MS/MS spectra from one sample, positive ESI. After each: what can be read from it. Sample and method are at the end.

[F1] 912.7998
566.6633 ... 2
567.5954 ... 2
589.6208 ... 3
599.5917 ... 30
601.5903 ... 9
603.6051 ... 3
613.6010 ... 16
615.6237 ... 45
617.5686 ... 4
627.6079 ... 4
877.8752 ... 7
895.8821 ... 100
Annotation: Ion formula probably C58H106NO6+. Much of the strong signal is not assigned to this ion. Retention time: 70.0 min.

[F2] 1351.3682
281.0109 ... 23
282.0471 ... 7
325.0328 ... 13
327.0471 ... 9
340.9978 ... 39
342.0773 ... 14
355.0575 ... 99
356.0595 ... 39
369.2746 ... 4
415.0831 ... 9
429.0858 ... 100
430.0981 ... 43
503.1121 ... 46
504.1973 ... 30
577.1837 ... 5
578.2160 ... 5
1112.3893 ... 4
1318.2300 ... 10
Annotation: Reads as siloxane background ion. A better scan would help confirm this. Retention time: 70.1 min.

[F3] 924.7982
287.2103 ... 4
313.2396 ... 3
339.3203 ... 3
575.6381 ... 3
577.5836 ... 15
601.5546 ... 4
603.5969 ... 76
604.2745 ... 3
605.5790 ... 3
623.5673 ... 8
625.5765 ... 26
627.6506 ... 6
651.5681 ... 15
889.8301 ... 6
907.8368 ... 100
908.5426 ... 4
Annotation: Ion formula probably C59H106NO6+. Retention time: 70.2 min.
Peak formulas, by exact mass: m/z 625.5765 C39H77O5+; m/z 651.5681 C44H75O3+

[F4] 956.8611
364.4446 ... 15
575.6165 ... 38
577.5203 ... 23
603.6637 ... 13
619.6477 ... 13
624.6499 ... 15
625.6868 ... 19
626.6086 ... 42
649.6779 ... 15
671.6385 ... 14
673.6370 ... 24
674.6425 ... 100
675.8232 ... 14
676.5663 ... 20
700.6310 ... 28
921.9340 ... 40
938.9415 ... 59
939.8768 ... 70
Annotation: The ion is C61H114NO6+. Retention time: 70.2 min.

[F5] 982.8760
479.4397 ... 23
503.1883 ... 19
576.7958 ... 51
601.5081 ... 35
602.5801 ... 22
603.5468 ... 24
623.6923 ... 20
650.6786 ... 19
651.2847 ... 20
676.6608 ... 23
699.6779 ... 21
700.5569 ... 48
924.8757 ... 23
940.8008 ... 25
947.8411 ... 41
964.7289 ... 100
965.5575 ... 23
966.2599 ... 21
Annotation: Ion formula probably C63H116NO6+. Retention time: 70.3 min.

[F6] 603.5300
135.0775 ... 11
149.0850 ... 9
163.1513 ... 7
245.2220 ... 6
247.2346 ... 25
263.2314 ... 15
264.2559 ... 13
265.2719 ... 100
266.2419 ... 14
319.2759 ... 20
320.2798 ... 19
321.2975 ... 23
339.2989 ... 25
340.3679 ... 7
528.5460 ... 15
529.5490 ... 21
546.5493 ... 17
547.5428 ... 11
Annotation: The ion is C39H71O4+. A better scan would help confirm this. Much of the strong signal is not assigned to this ion. Retention time: 70.3 min.

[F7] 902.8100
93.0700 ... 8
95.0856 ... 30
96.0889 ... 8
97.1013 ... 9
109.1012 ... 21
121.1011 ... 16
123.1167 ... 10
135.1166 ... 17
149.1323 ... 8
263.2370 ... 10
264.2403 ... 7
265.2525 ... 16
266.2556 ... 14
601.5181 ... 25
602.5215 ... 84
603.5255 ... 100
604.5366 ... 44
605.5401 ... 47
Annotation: Ion formula probably C57H108NO6+. A better scan would help confirm this. Retention time: 70.3 min.

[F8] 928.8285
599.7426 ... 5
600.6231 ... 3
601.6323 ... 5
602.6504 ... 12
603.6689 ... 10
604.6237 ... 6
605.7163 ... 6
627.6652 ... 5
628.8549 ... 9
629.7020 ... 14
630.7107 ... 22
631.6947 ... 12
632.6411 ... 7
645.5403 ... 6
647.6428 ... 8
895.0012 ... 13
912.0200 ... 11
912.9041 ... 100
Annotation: Ion formula probably C59H110NO6+. Much of the strong signal is not assigned to this ion. Retention time: 70.4 min.

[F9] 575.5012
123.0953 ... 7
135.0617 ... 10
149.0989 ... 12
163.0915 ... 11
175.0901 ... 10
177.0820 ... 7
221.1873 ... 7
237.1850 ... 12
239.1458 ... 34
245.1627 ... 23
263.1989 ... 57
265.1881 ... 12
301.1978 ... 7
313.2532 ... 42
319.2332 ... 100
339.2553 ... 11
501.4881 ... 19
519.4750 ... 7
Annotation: The ion is C37H67O4+. A better scan would help confirm this. Retention time: 70.4 min.

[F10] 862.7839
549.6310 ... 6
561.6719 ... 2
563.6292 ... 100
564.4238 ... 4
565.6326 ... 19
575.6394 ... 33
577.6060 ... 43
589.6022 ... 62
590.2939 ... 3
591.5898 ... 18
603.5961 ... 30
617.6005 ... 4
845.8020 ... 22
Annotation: Ion formula probably C54H104NO6+. A better scan would help confirm this. Retention time: 70.4 min.

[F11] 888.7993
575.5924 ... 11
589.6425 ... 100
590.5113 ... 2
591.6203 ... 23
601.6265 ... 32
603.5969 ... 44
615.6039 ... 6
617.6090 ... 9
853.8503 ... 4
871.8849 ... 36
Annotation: The ion is C56H106NO6+. A better scan would help confirm this. Retention time: 70.5 min.

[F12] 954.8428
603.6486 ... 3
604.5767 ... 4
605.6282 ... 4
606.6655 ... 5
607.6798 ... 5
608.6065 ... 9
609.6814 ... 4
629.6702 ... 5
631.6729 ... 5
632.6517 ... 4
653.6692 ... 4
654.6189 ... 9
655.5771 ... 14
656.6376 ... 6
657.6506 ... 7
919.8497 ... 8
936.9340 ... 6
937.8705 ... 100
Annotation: Ion formula probably C61H112NO6+. A better scan would help confirm this. Much of the strong signal is not assigned to this ion. Retention time: 70.5 min.

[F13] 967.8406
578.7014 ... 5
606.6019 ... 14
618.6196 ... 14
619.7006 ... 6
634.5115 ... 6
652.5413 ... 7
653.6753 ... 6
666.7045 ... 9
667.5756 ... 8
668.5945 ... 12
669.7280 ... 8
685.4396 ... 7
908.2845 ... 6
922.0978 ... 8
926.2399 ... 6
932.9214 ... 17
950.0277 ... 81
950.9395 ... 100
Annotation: Ion formula probably C61H111N2O6+. Another ion of the same compound would help confirm this. Retention time: 70.5 min.

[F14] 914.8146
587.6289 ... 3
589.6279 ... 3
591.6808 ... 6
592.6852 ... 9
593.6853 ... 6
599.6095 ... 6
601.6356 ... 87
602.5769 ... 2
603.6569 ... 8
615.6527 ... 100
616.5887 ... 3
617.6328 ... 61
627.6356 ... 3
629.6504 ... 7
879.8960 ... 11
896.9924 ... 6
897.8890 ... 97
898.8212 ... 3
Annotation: Ion formula probably C58H108NO6+. Retention time: 70.6 min.

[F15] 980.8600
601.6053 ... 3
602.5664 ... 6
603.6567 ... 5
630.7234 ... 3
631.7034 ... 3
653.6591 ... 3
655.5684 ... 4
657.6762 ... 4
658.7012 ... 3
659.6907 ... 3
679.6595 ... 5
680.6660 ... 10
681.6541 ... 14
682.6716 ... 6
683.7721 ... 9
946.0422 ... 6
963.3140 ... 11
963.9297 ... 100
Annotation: Ion formula probably C63H114NO6+. Much of the strong signal is not assigned to this ion. Retention time: 70.7 min.

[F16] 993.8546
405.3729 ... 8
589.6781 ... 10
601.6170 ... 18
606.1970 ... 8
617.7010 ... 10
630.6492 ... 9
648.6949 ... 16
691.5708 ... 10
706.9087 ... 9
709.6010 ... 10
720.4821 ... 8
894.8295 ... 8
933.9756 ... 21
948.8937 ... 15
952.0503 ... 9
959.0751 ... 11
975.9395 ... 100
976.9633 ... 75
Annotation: Ion formula probably C63H113N2O6+. Another ion of the same compound would help confirm this. Retention time: 70.7 min.

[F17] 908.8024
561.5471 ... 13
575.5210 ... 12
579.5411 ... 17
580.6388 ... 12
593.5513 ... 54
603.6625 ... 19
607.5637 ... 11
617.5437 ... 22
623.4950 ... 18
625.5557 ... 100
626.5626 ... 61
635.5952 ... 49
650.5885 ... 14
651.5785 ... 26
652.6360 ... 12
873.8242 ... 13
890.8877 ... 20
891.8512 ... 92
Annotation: Ion formula probably C59H106NO5+. Another ion of the same compound would help confirm this. Retention time: 70.8 min.
Peak formulas, by exact mass: m/z 575.5210 C41H67O+; m/z 580.6388 C39H82NO+; m/z 593.5513 C38H73O4+; m/z 607.5637 C39H75O4+; m/z 625.5557 C42H73O3+; m/z 626.5626 C42H74O3+•; m/z 635.5952 C41H79O4+; m/z 650.5885 C44H76NO2+

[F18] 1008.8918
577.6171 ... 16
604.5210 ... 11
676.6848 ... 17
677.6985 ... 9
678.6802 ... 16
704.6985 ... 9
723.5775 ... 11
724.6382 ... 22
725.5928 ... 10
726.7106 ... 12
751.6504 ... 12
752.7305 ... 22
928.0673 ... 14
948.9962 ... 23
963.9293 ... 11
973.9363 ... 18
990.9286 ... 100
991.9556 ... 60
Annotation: Ion formula probably C65H118NO6+. Retention time: 70.8 min.

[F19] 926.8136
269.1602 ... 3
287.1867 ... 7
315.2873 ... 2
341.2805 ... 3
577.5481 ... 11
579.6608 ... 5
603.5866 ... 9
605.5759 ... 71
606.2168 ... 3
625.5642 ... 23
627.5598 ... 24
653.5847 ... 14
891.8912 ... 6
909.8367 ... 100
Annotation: Ion formula probably C59H108NO6+. A better scan would help confirm this. Retention time: 70.8 min.
Peak formulas, by exact mass: m/z 603.5866 C44H75+; m/z 627.5598 C41H73NO3+•; m/z 653.5847 C44H77O3+

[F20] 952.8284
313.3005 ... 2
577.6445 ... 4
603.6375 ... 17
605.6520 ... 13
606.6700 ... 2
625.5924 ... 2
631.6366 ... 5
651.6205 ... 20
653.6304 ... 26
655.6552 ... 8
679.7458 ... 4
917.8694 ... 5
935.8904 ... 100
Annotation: The ion is C61H110NO6+. A better scan would help confirm this. Much of the strong signal is not assigned to this ion. Retention time: 70.8 min.

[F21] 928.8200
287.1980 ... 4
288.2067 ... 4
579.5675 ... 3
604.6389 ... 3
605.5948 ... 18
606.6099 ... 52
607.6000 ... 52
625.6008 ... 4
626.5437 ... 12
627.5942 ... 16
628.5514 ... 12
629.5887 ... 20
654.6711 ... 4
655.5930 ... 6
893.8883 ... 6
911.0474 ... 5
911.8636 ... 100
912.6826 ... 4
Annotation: The ion is C59H108NO6+. Likely class: Glycerolipids. What was isolated is the M+2 isotope of that ion. Retention time: 70.9 min.

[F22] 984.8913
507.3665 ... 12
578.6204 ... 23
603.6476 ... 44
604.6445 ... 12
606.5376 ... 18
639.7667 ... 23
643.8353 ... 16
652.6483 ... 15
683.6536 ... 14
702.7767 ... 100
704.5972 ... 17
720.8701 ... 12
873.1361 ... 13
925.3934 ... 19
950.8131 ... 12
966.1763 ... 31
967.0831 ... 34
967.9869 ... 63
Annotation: Ion formula probably C63H118NO6+. Retention time: 71.0 min.

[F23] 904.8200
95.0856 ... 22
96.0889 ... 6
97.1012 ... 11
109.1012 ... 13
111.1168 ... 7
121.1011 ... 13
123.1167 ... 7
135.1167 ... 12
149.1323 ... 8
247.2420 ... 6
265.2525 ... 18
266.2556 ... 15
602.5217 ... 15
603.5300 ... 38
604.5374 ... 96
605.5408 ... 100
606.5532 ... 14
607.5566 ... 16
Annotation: The ion is C57H108NO6+. What was isolated is the M+2 isotope of that ion. Retention time: 71.0 min.

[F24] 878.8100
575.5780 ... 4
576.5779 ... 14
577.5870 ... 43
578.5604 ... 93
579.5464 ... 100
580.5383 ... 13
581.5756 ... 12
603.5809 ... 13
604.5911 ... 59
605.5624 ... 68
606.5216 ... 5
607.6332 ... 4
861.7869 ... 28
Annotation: Ion formula probably C55H106NO6+. What was isolated is the M+2 isotope of that ion. Retention time: 71.1 min.

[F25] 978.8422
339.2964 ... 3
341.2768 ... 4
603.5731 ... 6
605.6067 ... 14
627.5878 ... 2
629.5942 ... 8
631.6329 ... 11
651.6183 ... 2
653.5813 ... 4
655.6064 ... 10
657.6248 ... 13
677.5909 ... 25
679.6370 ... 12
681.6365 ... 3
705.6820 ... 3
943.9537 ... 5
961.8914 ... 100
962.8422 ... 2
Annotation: Ion formula probably C63H112NO6+. A better scan would help confirm this. Much of the strong signal is not assigned to this ion. Retention time: 71.1 min.

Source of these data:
Organism: Mus musculus
Mass spectrometer: LTQ Orbitrap Velos
Run details: method: lipidomics LC-MS/MS positive mode, LTQ Orbitrap Velos; material: lung; time: 4 days
Title: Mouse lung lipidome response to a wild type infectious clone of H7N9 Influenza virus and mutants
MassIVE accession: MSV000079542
